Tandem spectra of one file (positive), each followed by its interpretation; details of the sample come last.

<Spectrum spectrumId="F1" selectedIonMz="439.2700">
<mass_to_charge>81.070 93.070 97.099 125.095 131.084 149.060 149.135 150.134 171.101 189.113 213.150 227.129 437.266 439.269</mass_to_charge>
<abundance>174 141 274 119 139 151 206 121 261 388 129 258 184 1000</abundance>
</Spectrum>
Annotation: Ion formula probably C24H39O7+. This spectrum alone may not be enough to confirm it. Retention 245 s.

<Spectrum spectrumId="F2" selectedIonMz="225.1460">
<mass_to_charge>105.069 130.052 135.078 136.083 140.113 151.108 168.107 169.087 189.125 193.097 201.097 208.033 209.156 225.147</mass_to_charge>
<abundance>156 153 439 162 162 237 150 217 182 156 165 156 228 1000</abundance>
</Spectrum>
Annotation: Mass differences fit 2 H2O to 189.125. Formula: undetermined. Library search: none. Retention 230 s.

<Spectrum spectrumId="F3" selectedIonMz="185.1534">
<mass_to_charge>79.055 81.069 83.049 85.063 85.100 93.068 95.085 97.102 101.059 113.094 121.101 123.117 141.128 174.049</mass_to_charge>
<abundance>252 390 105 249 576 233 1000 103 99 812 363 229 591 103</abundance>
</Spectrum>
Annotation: Likely formula C11H20O2 ([M+H]+, ion C11H21O2+). This scan alone may not settle the call. Estimated probability 0.73. Retention 229 s.
Assigned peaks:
79.055 = C6H7+
81.069 = C6H9+
83.049 = C5H7O+
85.100 = C6H13+
95.085 = C7H11+ loss of C4H10O2
97.102 = C7H13+ loss of C4H8O2
101.059 = C5H9O2+ loss of C6H12
121.101 = C9H13+ loss of C2H8O2
123.117 = C9H15+ loss of C2H6O2
Possible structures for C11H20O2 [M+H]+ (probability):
9% Ethyl 3-cyclohexylpropanoate, CCOC(=O)CCC1CCCCC1
5% 2,3,6-trimethyl-1,4-dioxaspiro[4.5]decane, CC1OC2(CCCCC2C)OC1C
4% 5-oxoundecanal, CCCCCCC(=O)CCCC=O
82% none of these

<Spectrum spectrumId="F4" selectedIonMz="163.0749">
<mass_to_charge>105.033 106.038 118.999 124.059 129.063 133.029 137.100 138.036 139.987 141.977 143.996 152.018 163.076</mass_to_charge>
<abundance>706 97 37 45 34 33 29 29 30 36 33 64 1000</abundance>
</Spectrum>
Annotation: Likely formula C10H10O2 ([M+H]+, ion C10H11O2+). Estimated probability 0.76. Retention 247 s.
Assigned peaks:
105.033 = C7H5O+ loss of C3H6O
133.029 = C8H5O2+ loss of C2H6
163.076 = C10H11O2+ precursor
Possible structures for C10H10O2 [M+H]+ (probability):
19% Benzoylacetone, CC(=O)CC(=O)c1ccccc1
8% Allyl benzoate, C=CCOC(=O)c1ccccc1
3% [6-(2-methoxyethenyl)cyclohexa-2,4-dien-1-ylidene]methanone, COC=CC1C=CC=CC1=C=O
70% none of these

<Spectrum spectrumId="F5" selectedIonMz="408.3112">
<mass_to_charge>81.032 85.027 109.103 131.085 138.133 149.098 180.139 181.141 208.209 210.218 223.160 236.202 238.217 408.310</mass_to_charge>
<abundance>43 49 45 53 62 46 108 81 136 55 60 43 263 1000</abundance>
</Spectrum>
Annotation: Ion formula probably C24H42NO4+. This scan alone may not settle the call. Retention 246 s.

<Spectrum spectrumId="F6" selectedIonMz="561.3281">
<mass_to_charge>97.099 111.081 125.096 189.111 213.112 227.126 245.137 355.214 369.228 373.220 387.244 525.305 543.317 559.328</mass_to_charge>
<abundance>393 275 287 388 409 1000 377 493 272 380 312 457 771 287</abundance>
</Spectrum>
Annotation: Composition C28H49O11+; not identified further. Retention 253 s.

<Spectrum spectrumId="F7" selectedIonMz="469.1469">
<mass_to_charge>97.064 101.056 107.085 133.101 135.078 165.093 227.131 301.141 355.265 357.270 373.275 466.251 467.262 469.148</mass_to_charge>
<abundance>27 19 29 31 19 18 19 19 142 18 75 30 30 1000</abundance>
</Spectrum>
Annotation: Fragments with one fitting formula: 133.101 C10H13+, 107.085 C8H11+, 97.064 C6H9O+. Formula: undetermined. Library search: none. Retention 235 s.

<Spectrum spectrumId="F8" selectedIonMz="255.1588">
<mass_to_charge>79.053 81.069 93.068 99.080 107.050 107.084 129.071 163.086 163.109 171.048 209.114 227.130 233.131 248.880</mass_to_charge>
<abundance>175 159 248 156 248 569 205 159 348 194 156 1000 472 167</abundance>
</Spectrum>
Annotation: Ion formula probably C14H23O4+. Some main peaks are unassigned, so the spectrum may be mixed. Retention 256 s.

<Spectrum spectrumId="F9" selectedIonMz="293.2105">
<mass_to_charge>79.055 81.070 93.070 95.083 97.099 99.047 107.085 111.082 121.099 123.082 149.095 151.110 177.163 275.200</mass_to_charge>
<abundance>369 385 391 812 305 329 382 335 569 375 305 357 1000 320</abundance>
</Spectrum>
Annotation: Composition C18H29O3+; not identified further. Some main peaks are unassigned, so the spectrum may be mixed. Retention 249 s.

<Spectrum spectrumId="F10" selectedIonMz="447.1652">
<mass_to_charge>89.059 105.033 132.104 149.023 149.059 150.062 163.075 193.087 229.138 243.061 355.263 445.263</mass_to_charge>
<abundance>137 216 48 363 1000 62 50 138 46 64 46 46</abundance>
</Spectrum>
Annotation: Ion formula probably C23H27O9+. Likely class: Benzene and substituted derivatives. Estimated probability 0.90. Retention 234 s.
Assigned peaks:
89.059 = C4H9O2+
105.033 = C7H5O+
149.023 = C8H5O3+
149.059 = C9H9O2+
163.075 = C10H11O2+
Possible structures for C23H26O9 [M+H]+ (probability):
13% O=C(OCCOCCOCCOCCOC(=O)c1ccccc1C(=O)O)c1ccccc1 (in silico)
6% O=C(OCCOCCOC(=O)c1ccccc1C(=O)OCCOCCO)c1ccccc1 (in silico)
81% none of these

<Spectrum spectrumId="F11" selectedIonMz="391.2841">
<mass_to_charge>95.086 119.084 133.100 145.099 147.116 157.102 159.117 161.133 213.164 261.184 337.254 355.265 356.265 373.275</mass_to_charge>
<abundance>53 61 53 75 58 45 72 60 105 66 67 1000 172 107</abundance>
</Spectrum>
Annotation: Composition C24H39O4+; not identified further. This scan alone may not settle the call. Retention 235 s.

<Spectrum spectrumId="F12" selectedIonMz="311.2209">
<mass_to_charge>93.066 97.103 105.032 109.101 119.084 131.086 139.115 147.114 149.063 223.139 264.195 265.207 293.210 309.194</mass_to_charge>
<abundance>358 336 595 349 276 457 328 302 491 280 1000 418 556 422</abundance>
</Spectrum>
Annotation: Ion formula probably C18H31O4+. Some main peaks are unassigned, so the spectrum may be mixed. Retention 257 s.

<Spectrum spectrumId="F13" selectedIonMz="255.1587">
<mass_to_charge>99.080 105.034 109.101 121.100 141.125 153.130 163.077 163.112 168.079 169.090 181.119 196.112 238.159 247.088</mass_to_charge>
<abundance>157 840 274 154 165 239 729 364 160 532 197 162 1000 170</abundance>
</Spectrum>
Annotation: Ion formula probably C14H23O4+. This scan alone may not settle the call. Some main peaks are unassigned, so the spectrum may be mixed. Retention 228 s.

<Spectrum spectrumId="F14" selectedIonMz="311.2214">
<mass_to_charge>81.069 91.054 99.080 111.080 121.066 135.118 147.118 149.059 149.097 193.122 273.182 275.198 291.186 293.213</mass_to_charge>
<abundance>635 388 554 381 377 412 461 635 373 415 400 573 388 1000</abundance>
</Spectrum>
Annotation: Likely formula C18H30O4 ([M+H]+, ion C18H31O4+). Retention 231 s.

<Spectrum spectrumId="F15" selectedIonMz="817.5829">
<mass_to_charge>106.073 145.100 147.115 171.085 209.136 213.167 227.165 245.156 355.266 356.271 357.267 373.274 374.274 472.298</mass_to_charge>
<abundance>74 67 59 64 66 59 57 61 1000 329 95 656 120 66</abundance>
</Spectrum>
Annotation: Composition C48H81O10+; not identified further. This scan alone may not settle the call. Retention 237 s.

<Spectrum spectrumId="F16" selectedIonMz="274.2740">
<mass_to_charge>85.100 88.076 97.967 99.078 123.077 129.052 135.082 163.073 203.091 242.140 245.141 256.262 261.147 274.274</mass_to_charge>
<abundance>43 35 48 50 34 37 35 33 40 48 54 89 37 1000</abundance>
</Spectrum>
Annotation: Composition C16H36NO2+; not identified further. Retention 234 s.

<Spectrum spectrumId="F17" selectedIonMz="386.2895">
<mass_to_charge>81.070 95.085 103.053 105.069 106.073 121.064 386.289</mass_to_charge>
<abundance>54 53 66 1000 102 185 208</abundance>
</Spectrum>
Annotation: Ion formula probably C21H40NO5+. Estimated probability 0.81. Retention 241 s.
Assigned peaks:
81.070 = C6H9+
95.085 = C7H11+
103.053 = C8H7+
105.069 = C8H9+
121.064 = C8H9O+
386.289 = C21H40NO5+ precursor

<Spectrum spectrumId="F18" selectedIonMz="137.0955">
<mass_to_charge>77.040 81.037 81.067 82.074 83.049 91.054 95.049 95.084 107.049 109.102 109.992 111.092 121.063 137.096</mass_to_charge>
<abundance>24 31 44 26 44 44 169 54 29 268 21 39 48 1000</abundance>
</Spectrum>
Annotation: Composition C9H13O+; not identified further. This scan alone may not settle the call. Retention 227 s.

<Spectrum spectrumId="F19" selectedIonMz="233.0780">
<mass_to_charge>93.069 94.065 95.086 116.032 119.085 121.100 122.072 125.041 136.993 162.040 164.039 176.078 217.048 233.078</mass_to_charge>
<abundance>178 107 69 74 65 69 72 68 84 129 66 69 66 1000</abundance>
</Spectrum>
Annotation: Ion formula probably C11H14NaO4+. This scan alone may not settle the call. Retention 242 s.

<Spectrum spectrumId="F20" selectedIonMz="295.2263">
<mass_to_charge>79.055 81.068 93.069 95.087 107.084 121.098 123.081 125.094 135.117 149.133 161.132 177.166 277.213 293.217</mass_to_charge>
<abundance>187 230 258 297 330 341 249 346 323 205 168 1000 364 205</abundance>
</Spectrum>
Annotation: Ion formula probably C18H31O3+. Some main peaks are unassigned, so the spectrum may be mixed. Retention 240 s.

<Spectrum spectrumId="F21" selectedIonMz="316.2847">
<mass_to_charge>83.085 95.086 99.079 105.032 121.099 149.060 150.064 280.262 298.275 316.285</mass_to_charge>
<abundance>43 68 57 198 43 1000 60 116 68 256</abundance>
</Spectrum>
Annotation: Composition C18H38NO3+; not identified further. This scan alone may not settle the call. Retention 257 s.

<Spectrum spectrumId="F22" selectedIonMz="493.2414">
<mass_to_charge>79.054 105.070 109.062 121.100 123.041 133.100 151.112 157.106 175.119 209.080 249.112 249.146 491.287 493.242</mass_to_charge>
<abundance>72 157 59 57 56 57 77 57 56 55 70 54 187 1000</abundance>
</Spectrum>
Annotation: Fragments with one fitting formula: 151.112 C10H15O+, 121.100 C9H13+, 105.070 C8H9+, 79.054 C6H7+. Formula: undetermined. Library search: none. Retention 242 s.

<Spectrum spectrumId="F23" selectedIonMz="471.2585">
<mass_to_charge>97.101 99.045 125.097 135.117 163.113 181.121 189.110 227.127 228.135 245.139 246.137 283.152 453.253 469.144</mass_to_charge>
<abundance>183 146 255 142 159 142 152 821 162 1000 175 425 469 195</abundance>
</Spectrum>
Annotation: Composition C24H39O9+; not identified further. This scan alone may not settle the call. Retention 238 s.

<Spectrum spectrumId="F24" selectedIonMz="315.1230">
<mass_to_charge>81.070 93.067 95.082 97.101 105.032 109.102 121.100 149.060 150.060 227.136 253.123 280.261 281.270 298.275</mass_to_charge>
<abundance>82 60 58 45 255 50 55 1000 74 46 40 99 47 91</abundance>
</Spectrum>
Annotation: [M+H]+ of C18H18O5; best candidate, uncertain: Diethylene glycol dibenzoate, O=C(OCCOCCOC(=O)c1ccccc1)c1ccccc1. Estimated probability 0.52. Retention 255 s.
Assigned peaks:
81.070 = C6H9+
97.101 = C7H13+
121.100 = C9H13+
149.060 = C9H9O2+
Possible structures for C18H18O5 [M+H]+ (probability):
52% Diethylene glycol dibenzoate, O=C(OCCOCCOC(=O)c1ccccc1)c1ccccc1
48% none of these

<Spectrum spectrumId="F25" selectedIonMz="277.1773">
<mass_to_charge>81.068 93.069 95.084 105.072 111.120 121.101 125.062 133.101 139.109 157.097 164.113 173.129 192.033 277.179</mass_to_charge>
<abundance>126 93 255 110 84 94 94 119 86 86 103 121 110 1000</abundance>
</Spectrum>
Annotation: Fragments with one fitting formula: 93.069 C7H9+. Formula: undetermined. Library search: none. Retention 248 s.

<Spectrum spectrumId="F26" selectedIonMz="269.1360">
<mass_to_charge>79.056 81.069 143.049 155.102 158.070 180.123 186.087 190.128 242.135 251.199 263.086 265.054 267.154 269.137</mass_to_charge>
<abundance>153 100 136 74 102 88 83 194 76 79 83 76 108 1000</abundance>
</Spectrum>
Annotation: Fragments with one fitting formula: 81.069 C6H9+. Formula: undetermined. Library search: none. Retention 246 s.

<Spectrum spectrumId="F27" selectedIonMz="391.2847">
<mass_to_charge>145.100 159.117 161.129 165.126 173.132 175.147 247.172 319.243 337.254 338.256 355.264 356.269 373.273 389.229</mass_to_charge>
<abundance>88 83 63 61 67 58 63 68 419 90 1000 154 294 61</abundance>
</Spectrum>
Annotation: Composition C24H39O4+; not identified further. This scan alone may not settle the call. Retention 258 s.

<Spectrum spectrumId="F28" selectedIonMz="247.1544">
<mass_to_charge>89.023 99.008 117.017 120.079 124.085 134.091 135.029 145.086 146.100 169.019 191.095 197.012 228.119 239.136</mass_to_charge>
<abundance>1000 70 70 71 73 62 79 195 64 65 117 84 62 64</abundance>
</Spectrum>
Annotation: Likely formula C12H22O5 ([M+H]+, ion C12H23O5+). Estimated probability 0.80. Retention 252 s.
Assigned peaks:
89.023 = C3H5O3+
99.008 = C4H3O3+
135.029 = C4H7O5+
145.086 = C7H13O3+
Possible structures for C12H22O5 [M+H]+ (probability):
21% butyl 2-(2-butoxy-2-oxoethoxy)acetate, CCCCOC(=O)COCC(=O)OCCCC
13% dibutyl (s)-malate, CCCCOC(=O)CC(O)C(=O)OCCCC
66% none of these

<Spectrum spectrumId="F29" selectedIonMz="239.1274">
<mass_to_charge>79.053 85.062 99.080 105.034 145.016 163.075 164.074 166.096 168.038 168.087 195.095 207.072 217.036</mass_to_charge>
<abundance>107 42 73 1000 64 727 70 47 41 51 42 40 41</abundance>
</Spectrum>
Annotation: Composition C13H19O4+; not identified further. This scan alone may not settle the call. Retention 244 s.

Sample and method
Organism or sample type: Homo sapiens
Instrument: maXis
Material: stool
Treatment: antibiotic use within <6 months
Extract: 90% EtOH
Clinical group: vaginal birth
Dataset: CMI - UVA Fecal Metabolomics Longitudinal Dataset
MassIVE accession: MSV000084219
